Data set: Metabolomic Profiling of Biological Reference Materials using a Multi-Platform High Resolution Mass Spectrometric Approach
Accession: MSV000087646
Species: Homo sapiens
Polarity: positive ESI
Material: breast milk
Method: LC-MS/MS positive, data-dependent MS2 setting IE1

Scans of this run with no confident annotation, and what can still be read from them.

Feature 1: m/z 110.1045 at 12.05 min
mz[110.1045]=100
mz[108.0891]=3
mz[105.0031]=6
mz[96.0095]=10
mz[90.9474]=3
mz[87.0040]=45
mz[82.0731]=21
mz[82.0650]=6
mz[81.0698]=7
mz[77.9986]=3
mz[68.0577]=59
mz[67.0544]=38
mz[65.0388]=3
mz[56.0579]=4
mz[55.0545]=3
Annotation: Ion formula C8H13+; adduct and structure open. What was isolated is the M+1 isotope of that ion.

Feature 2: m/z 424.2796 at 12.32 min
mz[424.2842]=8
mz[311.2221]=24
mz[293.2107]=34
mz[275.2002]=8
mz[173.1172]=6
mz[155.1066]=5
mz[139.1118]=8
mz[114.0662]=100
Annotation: Ranked ion formulas (unconfirmed): C22H38N3O5+ (score 0.72, explains 100%). If right, neutral C22H37N3O5, [M+H]+. Assuming C22H38N3O5+: fragments: 311.2221 C18H31O4+, 293.2107 C18H29O3+, 275.2002 C18H27O2+, 173.1172 C9H17O3+, 155.1066 C9H15O2+, 139.1118 C9H15O+, 114.0662 C4H8N3O+. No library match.

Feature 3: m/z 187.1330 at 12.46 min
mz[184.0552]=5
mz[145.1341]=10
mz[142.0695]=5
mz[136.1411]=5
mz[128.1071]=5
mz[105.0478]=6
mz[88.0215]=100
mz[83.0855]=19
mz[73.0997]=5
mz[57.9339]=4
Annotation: Small ions: 145.1341 C7H17N2O+, 128.1071 C7H14NO+, 83.0855 C6H11+. No formula scored well. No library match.

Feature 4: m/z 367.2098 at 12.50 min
mz[367.2086]=100 "C18H32NaO6+ (precursor)"
mz[349.2009]=5
mz[331.1902]=5
mz[313.1791]=3
mz[235.1700]=2 "C15H23O2+"
mz[179.1066]=2 "C11H15O2+"
mz[179.0700]=16 "C10H11O3+"
mz[154.9229]=2
mz[153.1267]=2 "C10H17O+"
mz[151.0753]=12 "C9H11O2+"
mz[137.0963]=3 "C9H13O+"
mz[137.0596]=4 "C8H9O2+"
mz[135.0800]=3 "C9H11O+"
mz[129.9241]=2
mz[123.0805]=2 "C8H11O+"
mz[121.0646]=2 "C8H9O+"
mz[115.0385]=2 "C5H7O3+"
mz[95.0856]=2 "C7H11+"
mz[87.0442]=2 "C4H7O2+"
Annotation: Best ion formula, uncertain: C18H32NaO6+. A better scan would help confirm this.

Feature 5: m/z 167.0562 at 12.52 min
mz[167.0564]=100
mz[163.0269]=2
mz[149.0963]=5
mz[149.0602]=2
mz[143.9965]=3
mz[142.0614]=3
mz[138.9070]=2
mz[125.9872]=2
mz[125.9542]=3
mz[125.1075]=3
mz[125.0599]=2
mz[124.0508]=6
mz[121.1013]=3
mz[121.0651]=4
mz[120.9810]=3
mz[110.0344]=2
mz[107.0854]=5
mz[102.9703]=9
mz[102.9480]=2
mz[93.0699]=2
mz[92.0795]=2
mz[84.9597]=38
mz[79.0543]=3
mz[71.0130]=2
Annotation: Best ion formula, uncertain: C6H7N4O2+.

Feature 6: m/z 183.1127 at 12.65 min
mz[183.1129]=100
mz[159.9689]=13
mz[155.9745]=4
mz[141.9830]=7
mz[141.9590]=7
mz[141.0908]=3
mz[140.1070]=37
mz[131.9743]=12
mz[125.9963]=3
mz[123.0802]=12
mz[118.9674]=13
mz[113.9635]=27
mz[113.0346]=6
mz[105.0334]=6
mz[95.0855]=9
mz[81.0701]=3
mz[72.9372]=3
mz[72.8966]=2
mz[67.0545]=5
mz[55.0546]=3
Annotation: Best ion formula, uncertain: C9H15N2O2+.

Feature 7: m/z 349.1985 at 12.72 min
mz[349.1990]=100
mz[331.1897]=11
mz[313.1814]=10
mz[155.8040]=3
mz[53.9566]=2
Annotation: Best ion formula, uncertain: C18H30NaO5+. This ion alone may not settle the call.

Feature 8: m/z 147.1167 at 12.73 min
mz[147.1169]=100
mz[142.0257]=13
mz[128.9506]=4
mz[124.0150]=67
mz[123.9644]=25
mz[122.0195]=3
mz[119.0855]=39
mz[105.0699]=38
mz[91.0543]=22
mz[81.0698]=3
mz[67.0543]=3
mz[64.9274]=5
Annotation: Ion formula C11H15+; adduct and structure open. This ion alone may not settle the call.

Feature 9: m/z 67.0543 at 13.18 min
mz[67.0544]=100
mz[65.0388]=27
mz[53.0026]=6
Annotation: Ion formula C5H7+; adduct and structure open. May be an in-source fragment.

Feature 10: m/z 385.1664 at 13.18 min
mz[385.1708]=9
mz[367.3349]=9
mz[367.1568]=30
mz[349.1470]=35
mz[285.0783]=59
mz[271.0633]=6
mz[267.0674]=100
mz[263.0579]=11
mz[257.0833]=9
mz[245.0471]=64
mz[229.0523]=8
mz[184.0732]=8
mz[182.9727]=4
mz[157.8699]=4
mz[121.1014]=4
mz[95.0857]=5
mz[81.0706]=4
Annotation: Losses from the precursor: H2O to 367.1568. Small ions: 95.0857 C7H11+. Ranked ion formulas (unconfirmed): C19H29O6S+ (score 0.40, explains 80%). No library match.

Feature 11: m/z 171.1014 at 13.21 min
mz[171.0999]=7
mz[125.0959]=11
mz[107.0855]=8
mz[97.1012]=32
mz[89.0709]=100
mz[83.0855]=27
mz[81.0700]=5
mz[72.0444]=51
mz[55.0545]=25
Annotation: Ion formula C9H15O3+; adduct and structure open.

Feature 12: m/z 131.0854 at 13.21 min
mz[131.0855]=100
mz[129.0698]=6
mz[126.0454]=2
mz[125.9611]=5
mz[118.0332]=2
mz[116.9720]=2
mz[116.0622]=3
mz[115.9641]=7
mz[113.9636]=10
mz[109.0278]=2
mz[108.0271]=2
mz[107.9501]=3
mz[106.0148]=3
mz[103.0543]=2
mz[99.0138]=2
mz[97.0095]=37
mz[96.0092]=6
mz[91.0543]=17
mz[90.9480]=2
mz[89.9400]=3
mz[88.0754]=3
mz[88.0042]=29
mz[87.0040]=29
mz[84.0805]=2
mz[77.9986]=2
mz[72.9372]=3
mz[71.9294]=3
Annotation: Best ion formula, uncertain: C10H11+.

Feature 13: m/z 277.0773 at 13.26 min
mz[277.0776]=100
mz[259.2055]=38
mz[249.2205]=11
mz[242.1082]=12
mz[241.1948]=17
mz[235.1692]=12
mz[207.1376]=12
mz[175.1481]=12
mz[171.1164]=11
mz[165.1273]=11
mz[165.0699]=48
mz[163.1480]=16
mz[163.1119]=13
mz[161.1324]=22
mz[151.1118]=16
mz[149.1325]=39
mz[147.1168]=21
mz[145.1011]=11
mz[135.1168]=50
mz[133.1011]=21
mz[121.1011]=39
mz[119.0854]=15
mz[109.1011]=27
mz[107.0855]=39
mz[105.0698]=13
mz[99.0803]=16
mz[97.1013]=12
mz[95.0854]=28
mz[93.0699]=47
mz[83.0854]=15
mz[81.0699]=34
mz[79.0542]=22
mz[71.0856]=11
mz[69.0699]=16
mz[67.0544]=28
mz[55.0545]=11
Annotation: Small ions: 71.0856 C5H11+, 69.0699 C5H9+, 67.0544 C5H7+, 55.0545 C4H7+. No formula scored well. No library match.

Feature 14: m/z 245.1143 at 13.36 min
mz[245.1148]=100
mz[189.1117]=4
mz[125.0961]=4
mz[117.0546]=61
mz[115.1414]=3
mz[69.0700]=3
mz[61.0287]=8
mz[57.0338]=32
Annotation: Small ions: 125.0961 C8H13O+, 117.0546 C5H9O3+, 69.0700 C5H9+, 61.0287 C2H5O2+, 57.0338 C3H5O+. Ranked ion formulas (unconfirmed): C10H22KO4+ (score 0.12, explains 79%). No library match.

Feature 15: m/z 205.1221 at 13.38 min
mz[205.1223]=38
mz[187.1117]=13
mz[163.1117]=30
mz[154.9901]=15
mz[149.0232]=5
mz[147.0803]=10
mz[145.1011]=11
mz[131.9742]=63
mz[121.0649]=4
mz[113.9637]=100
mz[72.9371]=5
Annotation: Ion formula C13H17O2+; adduct and structure open. Much of the strong signal is not assigned to this ion.

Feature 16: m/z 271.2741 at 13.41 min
mz[271.2741]=47 "C16H35N2O+ (precursor)"
mz[254.2474]=15 "C16H32NO+ (loss of NH3)"
mz[240.2320]=100 "C15H30NO+ (loss of CH5N)"
mz[230.2481]=5 "C14H32NO+ (loss of C2H3N)"
mz[95.0855]=6 "C7H11+"
mz[81.0699]=5 "C6H9+"
Annotation: Tentatively N-[3-(methylamino)propyl]dodecanamide, CCCCCCCCCCCC(=O)NCCCNC or a related isomer (C16H34N2O, [M+H]+).
Structure candidates for C16H34N2O [M+H]+, most likely first: 0.66 N-[3-(methylamino)propyl]dodecanamide, CCCCCCCCCCCC(=O)NCCCNC; 0.34 something else
